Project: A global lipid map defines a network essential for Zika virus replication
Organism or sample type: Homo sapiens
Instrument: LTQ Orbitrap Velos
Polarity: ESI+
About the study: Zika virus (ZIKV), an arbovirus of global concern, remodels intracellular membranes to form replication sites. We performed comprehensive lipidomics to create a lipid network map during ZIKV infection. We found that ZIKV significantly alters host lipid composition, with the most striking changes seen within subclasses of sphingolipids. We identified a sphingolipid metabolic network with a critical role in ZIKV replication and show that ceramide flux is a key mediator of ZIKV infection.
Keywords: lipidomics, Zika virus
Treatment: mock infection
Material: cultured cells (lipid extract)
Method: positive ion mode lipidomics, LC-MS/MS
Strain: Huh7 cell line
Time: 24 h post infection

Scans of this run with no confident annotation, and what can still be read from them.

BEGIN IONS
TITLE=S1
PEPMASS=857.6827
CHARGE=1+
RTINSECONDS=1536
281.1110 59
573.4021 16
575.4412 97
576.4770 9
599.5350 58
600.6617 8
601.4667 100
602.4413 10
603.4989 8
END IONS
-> Composition C51H94NaO8+; not identified further. A better scan would help confirm this.

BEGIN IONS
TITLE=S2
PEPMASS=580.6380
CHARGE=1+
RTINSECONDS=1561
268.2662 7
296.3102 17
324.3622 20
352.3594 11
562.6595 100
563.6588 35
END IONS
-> Best ion formula, uncertain: C39H82NO+. A better scan would help confirm this.

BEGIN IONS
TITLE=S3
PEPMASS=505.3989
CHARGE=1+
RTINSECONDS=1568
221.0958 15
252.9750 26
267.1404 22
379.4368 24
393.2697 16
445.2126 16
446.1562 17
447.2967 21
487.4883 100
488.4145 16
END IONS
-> Composition C30H53N2O4+; not identified further. A better scan would help confirm this.

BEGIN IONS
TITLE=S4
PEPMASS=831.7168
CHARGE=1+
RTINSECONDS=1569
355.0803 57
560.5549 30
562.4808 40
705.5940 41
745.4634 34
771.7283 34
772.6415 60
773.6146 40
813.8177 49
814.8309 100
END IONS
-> Best ion formula, uncertain: C51H95N2O6+. Another ion of the same compound would help confirm this.

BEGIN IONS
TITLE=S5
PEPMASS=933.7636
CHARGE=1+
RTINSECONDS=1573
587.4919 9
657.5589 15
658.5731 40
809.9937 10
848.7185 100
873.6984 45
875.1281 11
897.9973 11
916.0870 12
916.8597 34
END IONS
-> Best ion formula, uncertain: C59H101N2O6+. Another ion of the same compound would help confirm this.

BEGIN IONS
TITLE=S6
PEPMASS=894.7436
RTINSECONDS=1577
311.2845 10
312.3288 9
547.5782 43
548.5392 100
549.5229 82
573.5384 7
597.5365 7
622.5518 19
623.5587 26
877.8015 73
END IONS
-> Best ion formula, uncertain: C57H98NO6+. What was isolated is the M+2 isotope of that ion. Estimated probability 0.86.

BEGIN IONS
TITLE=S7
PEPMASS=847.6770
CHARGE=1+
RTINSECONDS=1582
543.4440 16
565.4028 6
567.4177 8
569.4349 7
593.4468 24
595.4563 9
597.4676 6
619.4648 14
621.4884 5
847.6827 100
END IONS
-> Best ion formula, uncertain: C53H92NaO6+. Another ion of the same compound would help confirm this.

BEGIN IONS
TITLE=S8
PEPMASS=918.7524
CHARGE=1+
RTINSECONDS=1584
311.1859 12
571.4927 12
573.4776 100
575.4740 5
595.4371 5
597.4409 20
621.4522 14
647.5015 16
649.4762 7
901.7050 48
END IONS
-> Composition C59H100NO6+; not identified further.

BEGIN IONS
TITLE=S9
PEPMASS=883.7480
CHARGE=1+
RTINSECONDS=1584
535.4384 8
536.5767 12 C36H74NO+
537.5150 23 C37H65N2+
538.5790 11
798.7545 100 C52H98N2O3+•
823.6756 25
825.7255 12
848.7173 5
866.0565 10
866.8609 29
END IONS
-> Best ion formula, uncertain: C55H99N2O6+. Another ion of the same compound would help confirm this. Estimated probability 0.62.

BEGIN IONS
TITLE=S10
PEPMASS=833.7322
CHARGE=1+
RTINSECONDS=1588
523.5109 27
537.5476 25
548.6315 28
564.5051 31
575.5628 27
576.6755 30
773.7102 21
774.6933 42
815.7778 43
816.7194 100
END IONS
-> Best ion formula, uncertain: C51H97N2O6+. Another ion of the same compound would help confirm this.

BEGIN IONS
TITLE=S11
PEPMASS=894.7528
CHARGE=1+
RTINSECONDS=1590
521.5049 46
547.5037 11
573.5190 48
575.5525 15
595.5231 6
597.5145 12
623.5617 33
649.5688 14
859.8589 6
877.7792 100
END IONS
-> Best ion formula, uncertain: C57H100NO6+.

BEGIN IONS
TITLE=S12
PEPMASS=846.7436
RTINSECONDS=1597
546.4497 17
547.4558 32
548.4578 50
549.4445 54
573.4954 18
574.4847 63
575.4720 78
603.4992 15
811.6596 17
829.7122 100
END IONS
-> Best ion formula, uncertain: C53H98NO6+. What was isolated is the M+2 isotope of that ion.

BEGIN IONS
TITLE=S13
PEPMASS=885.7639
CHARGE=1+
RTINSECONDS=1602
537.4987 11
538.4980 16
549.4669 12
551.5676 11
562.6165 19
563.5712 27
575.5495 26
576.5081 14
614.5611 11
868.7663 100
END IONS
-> Best ion formula, uncertain: C55H101N2O6+. Another ion of the same compound would help confirm this.

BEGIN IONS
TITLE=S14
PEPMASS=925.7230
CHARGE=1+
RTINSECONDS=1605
351.2366 13
575.5043 10 C37H67O4+
597.5215 100
598.4974 16 C39H66O4+•
621.5273 10
643.4927 82
644.4815 15 C43H64O4+•
645.5026 12
671.5260 64 C42H71O6+
672.5439 11 C44H73NaO3+•
END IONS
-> Best ion formula, uncertain: C59H98NaO6+.

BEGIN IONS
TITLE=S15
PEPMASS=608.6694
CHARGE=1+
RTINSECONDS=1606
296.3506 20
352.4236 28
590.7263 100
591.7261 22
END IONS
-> Best ion formula, uncertain: C41H86NO+. A better scan would help confirm this.

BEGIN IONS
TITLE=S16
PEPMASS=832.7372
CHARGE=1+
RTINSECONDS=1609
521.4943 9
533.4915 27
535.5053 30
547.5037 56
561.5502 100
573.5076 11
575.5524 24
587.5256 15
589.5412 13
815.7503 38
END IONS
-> Best ion formula, uncertain: C52H98NO6+.

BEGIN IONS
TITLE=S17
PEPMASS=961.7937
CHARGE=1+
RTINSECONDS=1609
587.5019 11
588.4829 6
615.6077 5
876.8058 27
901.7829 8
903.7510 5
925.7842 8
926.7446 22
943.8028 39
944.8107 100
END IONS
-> Best ion formula, uncertain: C61H105N2O6+. Another ion of the same compound would help confirm this. Some main peaks are unassigned, so the spectrum may be mixed.

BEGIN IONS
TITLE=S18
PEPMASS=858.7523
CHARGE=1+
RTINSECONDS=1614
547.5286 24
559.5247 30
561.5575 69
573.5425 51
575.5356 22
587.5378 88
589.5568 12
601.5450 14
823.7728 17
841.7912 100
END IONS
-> Best ion formula, uncertain: C54H100NO6+.

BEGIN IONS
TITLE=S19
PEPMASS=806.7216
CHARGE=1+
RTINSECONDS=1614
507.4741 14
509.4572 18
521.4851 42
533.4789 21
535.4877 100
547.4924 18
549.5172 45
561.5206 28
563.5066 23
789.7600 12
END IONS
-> Best ion formula, uncertain: C50H96NO6+. A better scan would help confirm this. Some main peaks are unassigned, so the spectrum may be mixed.

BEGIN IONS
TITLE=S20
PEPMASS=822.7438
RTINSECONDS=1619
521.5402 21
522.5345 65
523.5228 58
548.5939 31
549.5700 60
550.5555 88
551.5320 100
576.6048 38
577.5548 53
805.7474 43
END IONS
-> Best ion formula, uncertain: C51H98NO6+. What was isolated is the M+2 isotope of that ion.

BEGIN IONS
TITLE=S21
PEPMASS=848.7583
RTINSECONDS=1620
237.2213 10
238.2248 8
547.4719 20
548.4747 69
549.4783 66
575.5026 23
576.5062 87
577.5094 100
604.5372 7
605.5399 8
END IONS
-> Best ion formula, uncertain: C53H100NO6+. What was isolated is the M+2 isotope of that ion.

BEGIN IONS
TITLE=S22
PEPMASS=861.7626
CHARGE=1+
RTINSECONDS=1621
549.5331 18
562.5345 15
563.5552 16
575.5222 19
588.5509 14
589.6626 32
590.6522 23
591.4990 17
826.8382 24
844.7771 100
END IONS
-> Best ion formula, uncertain: C53H101N2O6+. Another ion of the same compound would help confirm this.

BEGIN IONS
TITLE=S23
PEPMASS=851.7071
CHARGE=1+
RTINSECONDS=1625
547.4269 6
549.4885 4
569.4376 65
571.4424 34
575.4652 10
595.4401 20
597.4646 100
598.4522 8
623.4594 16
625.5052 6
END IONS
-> Composition C53H96NaO6+; not identified further. A better scan would help confirm this.

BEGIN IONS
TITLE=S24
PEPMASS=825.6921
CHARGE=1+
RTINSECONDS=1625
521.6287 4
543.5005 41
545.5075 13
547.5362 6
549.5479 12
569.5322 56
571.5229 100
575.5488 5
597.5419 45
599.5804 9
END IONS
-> Composition C51H94NaO6+; not identified further. A better scan would help confirm this.

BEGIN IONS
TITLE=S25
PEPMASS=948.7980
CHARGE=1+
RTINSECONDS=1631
311.2268 4
339.2550 5
575.5117 7
601.5570 22 C40H73O3+
603.5350 100 C39H71O4+
627.5391 6
649.5476 24
651.5254 4
677.5742 3
931.7830 44
END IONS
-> Ion C61H106NO6+, likely [M+NH4]+ of C61H102O6; structure open. A better scan would help confirm this. Estimated probability 0.87.

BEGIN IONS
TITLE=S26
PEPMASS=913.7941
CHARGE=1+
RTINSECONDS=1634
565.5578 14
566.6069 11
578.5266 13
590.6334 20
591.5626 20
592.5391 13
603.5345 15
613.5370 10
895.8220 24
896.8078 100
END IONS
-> Best ion formula, uncertain: C57H105N2O6+. Another ion of the same compound would help confirm this.

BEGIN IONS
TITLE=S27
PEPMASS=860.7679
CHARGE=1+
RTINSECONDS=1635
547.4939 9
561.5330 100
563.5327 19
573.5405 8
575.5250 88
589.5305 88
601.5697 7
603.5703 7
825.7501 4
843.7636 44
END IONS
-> Composition C54H102NO6+; not identified further. A better scan would help confirm this.

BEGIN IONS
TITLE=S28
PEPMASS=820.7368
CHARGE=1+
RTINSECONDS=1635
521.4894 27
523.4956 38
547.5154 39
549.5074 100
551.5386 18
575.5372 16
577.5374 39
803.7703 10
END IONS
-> Best ion formula, uncertain: C51H98NO6+.

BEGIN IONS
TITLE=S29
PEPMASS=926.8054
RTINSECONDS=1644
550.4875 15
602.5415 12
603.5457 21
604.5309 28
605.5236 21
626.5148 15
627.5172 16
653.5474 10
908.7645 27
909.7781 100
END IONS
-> Best ion formula, uncertain: C59H106NO6+. What was isolated is the M+2 isotope of that ion. Estimated probability 0.85.

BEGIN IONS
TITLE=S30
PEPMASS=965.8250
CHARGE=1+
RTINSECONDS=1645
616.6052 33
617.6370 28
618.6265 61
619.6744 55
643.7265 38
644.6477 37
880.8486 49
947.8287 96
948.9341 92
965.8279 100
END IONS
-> Best ion formula, uncertain: C61H109N2O6+. Another ion of the same compound would help confirm this.

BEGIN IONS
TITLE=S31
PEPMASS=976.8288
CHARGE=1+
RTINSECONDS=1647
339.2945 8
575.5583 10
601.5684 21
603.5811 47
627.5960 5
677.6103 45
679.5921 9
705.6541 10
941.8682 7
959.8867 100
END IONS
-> Composition C63H110NO6+; not identified further. A better scan would help confirm this.

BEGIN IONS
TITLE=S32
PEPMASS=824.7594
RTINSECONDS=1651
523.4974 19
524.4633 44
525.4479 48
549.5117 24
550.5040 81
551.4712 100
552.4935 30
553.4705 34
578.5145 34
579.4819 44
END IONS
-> Best ion formula, uncertain: C51H100NO6+. What was isolated is the M+2 isotope of that ion.

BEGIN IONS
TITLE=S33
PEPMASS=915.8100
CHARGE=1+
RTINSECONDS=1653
577.7760 11
591.6300 13
592.5167 20 C36H68N2O4+•
604.6470 11
605.6891 20
615.7237 10
616.6823 14
643.5760 11 C41H75N2O3+
880.8873 17
898.7886 100 C57H104NO6+ (loss of NH3)
END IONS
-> Best ion formula, uncertain: C57H107N2O6+. Another ion of the same compound would help confirm this. Estimated probability 0.73.

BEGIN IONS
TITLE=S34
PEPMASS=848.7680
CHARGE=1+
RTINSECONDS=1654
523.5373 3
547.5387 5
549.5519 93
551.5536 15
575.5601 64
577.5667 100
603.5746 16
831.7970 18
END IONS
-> Best ion formula, uncertain: C53H102NO6+. A better scan would help confirm this.
